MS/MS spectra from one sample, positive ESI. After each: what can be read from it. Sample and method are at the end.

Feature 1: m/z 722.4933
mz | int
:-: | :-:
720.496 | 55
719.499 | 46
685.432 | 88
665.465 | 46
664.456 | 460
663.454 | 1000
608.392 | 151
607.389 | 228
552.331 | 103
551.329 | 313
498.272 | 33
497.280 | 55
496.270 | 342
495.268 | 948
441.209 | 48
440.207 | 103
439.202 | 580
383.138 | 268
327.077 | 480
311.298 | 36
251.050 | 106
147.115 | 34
Tentative composition C44H69NO5P+. RT 562 s.
Fragment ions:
665.465 = C42H66O4P+ (C2H3NO lost)
663.454 = C42H64O4P+ (C2H5NO lost)
607.389 = C38H56O4P+
551.329 = C34H48O4P+
497.280 = C30H42O4P+
439.202 = C26H32O4P+
383.138 = C22H24O4P+
327.077 = C18H16O4P+

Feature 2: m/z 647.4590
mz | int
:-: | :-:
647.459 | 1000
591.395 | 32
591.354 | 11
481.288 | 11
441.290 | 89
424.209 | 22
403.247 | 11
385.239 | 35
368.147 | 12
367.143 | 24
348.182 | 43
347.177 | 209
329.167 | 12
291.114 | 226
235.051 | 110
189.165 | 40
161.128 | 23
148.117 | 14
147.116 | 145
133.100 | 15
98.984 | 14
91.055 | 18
Tentatively Irgafos 168, CC(C)(C)c1ccc(OP(Oc2ccc(C(C)(C)C)cc2C(C)(C)C)Oc2ccc(C(C)(C)C)cc2C(C)(C)C)c(C(C)(C)C)c1 (C42H63O3P, [M+H]+). Likely class: Benzene and substituted derivatives. RT 551 s.
Fragment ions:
647.459 = C42H64O3P+ (precursor)
591.395 = C38H56O3P+ (C4H8 lost)
367.143 = C22H24O3P+
291.114 = C16H20O3P+
235.051 = C12H12O3P+
147.116 = C11H15+
91.055 = C7H7+
Possible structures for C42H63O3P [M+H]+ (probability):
Irgafos 168, CC(C)(C)c1ccc(OP(Oc2ccc(C(C)(C)C)cc2C(C)(C)C)Oc2ccc(C(C)(C)C)cc2C(C)(C)C)c(C(C)(C)C)c1 (0.67)
tris[2-tert-butyl-4-(2-methylpropyl)phenyl] phosphite, CC(C)Cc1ccc(OP(Oc2ccc(CC(C)C)cc2C(C)(C)C)Oc2ccc(CC(C)C)cc2C(C)(C)C)c(C(C)(C)C)c1 (0.03)
none of these (0.30)

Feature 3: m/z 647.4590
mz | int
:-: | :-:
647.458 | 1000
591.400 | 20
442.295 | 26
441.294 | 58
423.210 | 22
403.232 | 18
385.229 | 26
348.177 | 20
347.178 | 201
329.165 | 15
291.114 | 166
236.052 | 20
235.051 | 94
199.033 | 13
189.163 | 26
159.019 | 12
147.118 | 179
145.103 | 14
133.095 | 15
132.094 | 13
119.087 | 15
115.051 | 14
Ion C42H64O3P+, likely [M+H]+ of C42H63O3P; structure open. Likely class: Benzene and substituted derivatives. A better scan would help confirm this. RT 546 s.
Fragment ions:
647.458 = C42H64O3P+ (precursor)
347.178 = C27H23+
291.114 = C16H20O3P+
235.051 = C12H12O3P+
189.163 = C14H21+
159.019 = C6H8O3P+
Possible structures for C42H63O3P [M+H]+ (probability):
Irgafos 168, CC(C)(C)c1ccc(OP(Oc2ccc(C(C)(C)C)cc2C(C)(C)C)Oc2ccc(C(C)(C)C)cc2C(C)(C)C)c(C(C)(C)C)c1 (0.30)
tris(3,5-ditert-butylphenyl) phosphite, CC(C)(C)c1cc(OP(Oc2cc(C(C)(C)C)cc(C(C)(C)C)c2)Oc2cc(C(C)(C)C)cc(C(C)(C)C)c2)cc(C(C)(C)C)c1 (0.06)
none of these (0.64)

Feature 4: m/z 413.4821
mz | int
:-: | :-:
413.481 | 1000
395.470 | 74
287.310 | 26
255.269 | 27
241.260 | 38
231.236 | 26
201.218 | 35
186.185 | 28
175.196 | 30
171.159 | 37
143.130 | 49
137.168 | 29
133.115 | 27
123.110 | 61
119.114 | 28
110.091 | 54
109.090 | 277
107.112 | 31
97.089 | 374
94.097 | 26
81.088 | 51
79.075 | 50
Precursor loses H2O to 395.470. By mass alone: 171.159 C8H19N4+. Formula: undetermined. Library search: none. RT 556 s.

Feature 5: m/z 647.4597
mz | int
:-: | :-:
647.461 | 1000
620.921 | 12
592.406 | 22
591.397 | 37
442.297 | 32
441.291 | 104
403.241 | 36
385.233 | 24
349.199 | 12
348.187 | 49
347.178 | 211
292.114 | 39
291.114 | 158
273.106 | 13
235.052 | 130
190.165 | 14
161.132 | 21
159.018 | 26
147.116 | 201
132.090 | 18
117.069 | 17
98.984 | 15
Tentatively Irgafos 168, CC(C)(C)c1ccc(OP(Oc2ccc(C(C)(C)C)cc2C(C)(C)C)Oc2ccc(C(C)(C)C)cc2C(C)(C)C)c(C(C)(C)C)c1 (C42H63O3P, [M+H]+). Likely class: Benzene and substituted derivatives. RT 552 s.
Fragment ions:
647.461 = C42H64O3P+ (precursor)
592.406 = C38H57O3P+•
591.397 = C38H56O3P+ (C4H8 lost)
348.187 = C27H24+•
235.052 = C12H12O3P+
161.132 = C12H17+
147.116 = C11H15+
117.069 = C9H9+
Possible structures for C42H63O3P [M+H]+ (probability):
Irgafos 168, CC(C)(C)c1ccc(OP(Oc2ccc(C(C)(C)C)cc2C(C)(C)C)Oc2ccc(C(C)(C)C)cc2C(C)(C)C)c(C(C)(C)C)c1 (0.67)
tris[2-tert-butyl-4-(2-methylpropyl)phenyl] phosphite, CC(C)Cc1ccc(OP(Oc2ccc(CC(C)C)cc2C(C)(C)C)Oc2ccc(CC(C)C)cc2C(C)(C)C)c(C(C)(C)C)c1 (0.03)
none of these (0.30)

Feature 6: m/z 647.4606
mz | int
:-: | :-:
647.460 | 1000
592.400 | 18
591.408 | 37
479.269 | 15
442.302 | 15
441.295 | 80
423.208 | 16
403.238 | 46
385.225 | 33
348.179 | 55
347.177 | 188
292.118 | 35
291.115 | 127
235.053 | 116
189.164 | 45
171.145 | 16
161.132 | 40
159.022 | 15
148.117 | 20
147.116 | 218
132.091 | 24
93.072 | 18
Tentatively Irgafos 168, CC(C)(C)c1ccc(OP(Oc2ccc(C(C)(C)C)cc2C(C)(C)C)Oc2ccc(C(C)(C)C)cc2C(C)(C)C)c(C(C)(C)C)c1 (C42H63O3P, [M+H]+). Likely class: Benzene and substituted derivatives. RT 550 s.
Fragment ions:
647.460 = C42H64O3P+ (precursor)
479.269 = C30H40O3P+
423.208 = C26H32O3P+
403.238 = C24H36O3P+
291.115 = C23H15+
189.164 = C14H21+
161.132 = C12H17+
147.116 = C11H15+
Possible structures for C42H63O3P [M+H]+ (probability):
Irgafos 168, CC(C)(C)c1ccc(OP(Oc2ccc(C(C)(C)C)cc2C(C)(C)C)Oc2ccc(C(C)(C)C)cc2C(C)(C)C)c(C(C)(C)C)c1 (0.66)
tris[2-tert-butyl-4-(2-methylpropyl)phenyl] phosphite, CC(C)Cc1ccc(OP(Oc2ccc(CC(C)C)cc2C(C)(C)C)Oc2ccc(CC(C)C)cc2C(C)(C)C)c(C(C)(C)C)c1 (0.03)
none of these (0.31)

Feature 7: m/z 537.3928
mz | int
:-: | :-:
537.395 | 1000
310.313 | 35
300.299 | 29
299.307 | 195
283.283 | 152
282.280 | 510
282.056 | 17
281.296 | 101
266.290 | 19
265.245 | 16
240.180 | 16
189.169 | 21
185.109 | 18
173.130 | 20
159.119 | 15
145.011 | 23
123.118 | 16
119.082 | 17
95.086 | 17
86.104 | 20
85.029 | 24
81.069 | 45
Tentative composition C35H53O4+. A better scan would help confirm this. RT 562 s.

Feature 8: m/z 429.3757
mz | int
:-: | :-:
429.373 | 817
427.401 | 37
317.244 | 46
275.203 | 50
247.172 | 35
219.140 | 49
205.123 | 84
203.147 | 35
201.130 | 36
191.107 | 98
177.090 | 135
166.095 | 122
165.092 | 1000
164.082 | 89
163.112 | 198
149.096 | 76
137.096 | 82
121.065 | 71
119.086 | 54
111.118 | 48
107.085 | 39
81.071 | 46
Composition C29H49O2+; not identified further. A better scan would help confirm this. RT 547 s.

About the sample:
Sample origin: Homo sapiens
Mass spectrometer: maXis
This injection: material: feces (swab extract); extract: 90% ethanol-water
Project: AMG Veg 500 09222016
